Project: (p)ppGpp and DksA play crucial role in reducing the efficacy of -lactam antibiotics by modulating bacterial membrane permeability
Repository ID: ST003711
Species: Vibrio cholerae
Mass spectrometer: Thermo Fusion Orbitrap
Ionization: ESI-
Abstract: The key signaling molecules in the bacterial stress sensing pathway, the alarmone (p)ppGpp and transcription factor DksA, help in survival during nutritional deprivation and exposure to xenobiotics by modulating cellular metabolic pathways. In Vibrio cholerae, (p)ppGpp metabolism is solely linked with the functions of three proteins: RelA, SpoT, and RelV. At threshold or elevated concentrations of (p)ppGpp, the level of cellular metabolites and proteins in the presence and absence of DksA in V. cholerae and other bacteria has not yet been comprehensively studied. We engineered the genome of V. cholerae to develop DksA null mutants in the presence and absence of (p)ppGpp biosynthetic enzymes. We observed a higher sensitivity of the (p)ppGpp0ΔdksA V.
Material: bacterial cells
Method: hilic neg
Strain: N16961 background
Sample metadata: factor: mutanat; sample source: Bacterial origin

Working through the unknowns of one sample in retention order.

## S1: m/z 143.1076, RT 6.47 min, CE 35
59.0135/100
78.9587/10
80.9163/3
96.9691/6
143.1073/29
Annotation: C8H15O2-; most likely C8H16O2 as [M-H]-. No structure assigned. Estimated probability 0.84.
Annotated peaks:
  m/z 143.1073 C8H15O2- (precursor)
  m/z 59.0135 C2H3O2- (C6H12 lost)
Structure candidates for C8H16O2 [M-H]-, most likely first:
  octanoate, CCCCCCCC(=O)O, p=9%
  Hexyl acetate, CCCCCCOC(C)=O, p=6%
  3,3-dimethylhexanoic acid, CCCC(C)(C)CC(=O)O, p=3%
  oct-4-ene-1,2-diol, CCCC=CCC(O)CO, p=3%
  3,5-dimethylhexanoic acid, CC(C)CC(C)CC(=O)O, p=3%
  not listed, p=76%

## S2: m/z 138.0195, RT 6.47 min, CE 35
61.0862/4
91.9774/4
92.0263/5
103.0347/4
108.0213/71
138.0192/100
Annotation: C6H4NO3-; most likely C6H5NO3 as [M-H]-. No structure assigned.

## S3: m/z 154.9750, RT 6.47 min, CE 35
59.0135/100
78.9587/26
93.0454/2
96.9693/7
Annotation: [M-H]- of C2H5O6P; best candidate, uncertain: 2-Phosphoglycolic Acid, O=C(O)COP(=O)(O)O. Estimated probability 0.70.
Annotated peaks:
  m/z 96.9693 H2O4P- (C2H2O2 lost)
  m/z 78.9587 O3P- (C2H4O3 lost)
  m/z 59.0135 C2H3O2- (HO4P lost)
Structure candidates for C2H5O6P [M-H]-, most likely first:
  2-Phosphoglycolic Acid, O=C(O)COP(=O)(O)O, p=70%
  not listed, p=30%

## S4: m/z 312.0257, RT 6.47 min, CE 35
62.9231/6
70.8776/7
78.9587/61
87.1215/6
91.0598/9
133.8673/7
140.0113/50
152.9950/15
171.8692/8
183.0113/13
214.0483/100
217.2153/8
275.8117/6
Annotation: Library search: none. Ranked ion formulas (unconfirmed): C5H16NO10P2- 0.89. Assuming C5H16NO10P2-: fragment formulas: 214.0483 C5H13NO6P-, 152.9950 C3H6O5P-, 140.0113 C2H7NO4P-, 78.9587 O3P-. Precursor loses H3PO4 to 214.0483.

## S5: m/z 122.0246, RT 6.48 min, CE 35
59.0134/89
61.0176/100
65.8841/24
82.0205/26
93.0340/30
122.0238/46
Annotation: Tentative composition C6H4NO2-. This scan alone may not settle the call.

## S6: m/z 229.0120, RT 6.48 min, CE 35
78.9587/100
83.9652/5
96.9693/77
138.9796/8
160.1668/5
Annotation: [M-H]- of C5H11O8P; best candidate, uncertain: Ribose-5-phosphate, O=CC(O)C(O)C(O)COP(=O)(O)O. Estimated probability 0.59.
Annotated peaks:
  m/z 138.9796 C2H4O5P- (C3H6O3 lost)
  m/z 96.9693 H2O4P-
  m/z 78.9587 O3P-
Structure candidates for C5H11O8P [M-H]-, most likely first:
  Ribose-5-phosphate, O=CC(O)C(O)C(O)COP(=O)(O)O, p=59%
  Ribose 5-phosphate, O=P(O)(O)OCC1OC(O)C(O)C1O, p=8%
  not listed, p=33%

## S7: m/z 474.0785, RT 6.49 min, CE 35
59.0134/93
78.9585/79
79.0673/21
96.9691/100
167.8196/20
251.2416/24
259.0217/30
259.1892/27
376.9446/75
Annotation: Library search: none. Ranked ion formulas (unconfirmed): C11H26NO15P2- 0.81. Assuming C11H26NO15P2-: fragment formulas: 259.0217 C6H12O9P-, 96.9691 H2O4P-, 78.9585 O3P-, 59.0134 C2H3O2-.

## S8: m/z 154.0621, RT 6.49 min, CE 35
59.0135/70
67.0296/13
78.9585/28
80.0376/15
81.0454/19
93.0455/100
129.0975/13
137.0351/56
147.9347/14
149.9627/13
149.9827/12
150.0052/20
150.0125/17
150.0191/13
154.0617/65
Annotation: [M-H]- of C6H9N3O2; best candidate, uncertain: histidine, NC(Cc1c[nH]cn1)C(=O)O. Likely class: Carboxylic acids and derivatives. Estimated probability 0.68.
Annotated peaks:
  m/z 154.0617 C6H8N3O2- (precursor)
  m/z 137.0351 C6H5N2O2- (NH3 lost)
  m/z 93.0455 C5H5N2- (CH3NO2 lost)
  m/z 81.0454 C4H5N2- (C2H3NO2 lost)
  m/z 80.0376 C4H4N2-•
  m/z 67.0296 C3H3N2- (C3H5NO2 lost)
  m/z 59.0135 C2H3O2- (C4H5N3 lost)
Structure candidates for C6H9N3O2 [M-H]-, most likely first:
  histidine, NC(Cc1c[nH]cn1)C(=O)O, p=68%
  NC(Cc1cn2n1C2)C(=O)O, p=9%
  2-amino-3-(4H-pyrazol-3-yl)propanoic acid, NC(CC1=NN=CC1)C(=O)O, p=3%
  not listed, p=20%

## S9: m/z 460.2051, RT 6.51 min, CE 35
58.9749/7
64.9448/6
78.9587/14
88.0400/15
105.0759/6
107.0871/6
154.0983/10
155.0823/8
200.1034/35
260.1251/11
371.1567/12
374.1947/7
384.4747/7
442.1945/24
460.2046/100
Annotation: C18H30N5O9-; most likely C18H31N5O9 as [M-H]-. No structure assigned. Likely class: Carboxylic acids and derivatives. This scan alone may not settle the call. Estimated probability 0.93.
Annotated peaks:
  m/z 460.2046 C18H30N5O9- (precursor)
  m/z 371.1567 C15H23N4O7- (C3H7NO2 lost)
  m/z 260.1251 C10H18N3O5-
  m/z 200.1034 C8H14N3O3-
  m/z 155.0823 C7H11N2O2-
  m/z 154.0983 C7H12N3O-
  m/z 107.0871 C8H11-
  m/z 88.0400 C3H6NO2-
Structure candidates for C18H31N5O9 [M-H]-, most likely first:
  Ala-gamma-Glu-meso-Dap-Ala, CC(N)C(=O)NC(CCC(=O)NC(CCCC(N)C(=O)O)C(=O)NC(C)C(=O)O)C(=O)O, p=30%
  not listed, p=70%

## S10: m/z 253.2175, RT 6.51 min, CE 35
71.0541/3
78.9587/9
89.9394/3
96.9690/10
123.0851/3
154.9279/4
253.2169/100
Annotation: Tentative composition C16H29O2-. This scan alone may not settle the call.

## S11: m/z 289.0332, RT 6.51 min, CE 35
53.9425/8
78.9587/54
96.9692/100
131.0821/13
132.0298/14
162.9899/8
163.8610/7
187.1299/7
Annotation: C7H14O10P-; most likely C7H15O10P as [M-H]-. No structure assigned. Likely class: Organooxygen compounds. This scan alone may not settle the call. Estimated probability 0.93.
Annotated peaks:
  m/z 96.9692 H2O4P-
  m/z 78.9587 O3P-
Structure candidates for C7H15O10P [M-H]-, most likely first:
  Sedoheptulose 7-phosphate, O=C(CO)C(O)C(O)C(O)C(O)COP(=O)(O)O, p=44%
  O=P(O)(O)OCC1OC(O)(CO)C(O)C(O)C1O, p=4%
  not listed, p=52%

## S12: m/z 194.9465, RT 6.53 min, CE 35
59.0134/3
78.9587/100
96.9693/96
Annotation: Likely inorganic or metal-containing ion. Estimated probability 0.80.

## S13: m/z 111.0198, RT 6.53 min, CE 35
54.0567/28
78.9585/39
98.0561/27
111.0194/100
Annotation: Tentative composition C4H3N2O2-. This scan alone may not settle the call.

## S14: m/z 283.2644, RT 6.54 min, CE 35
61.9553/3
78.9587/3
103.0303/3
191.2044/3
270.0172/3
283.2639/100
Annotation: Tentative composition C18H35O2-. This scan alone may not settle the call.

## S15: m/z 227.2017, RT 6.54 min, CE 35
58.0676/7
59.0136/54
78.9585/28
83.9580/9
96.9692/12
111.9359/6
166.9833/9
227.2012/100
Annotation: C14H27O2-; most likely C14H28O2 as [M-H]-. No structure assigned.
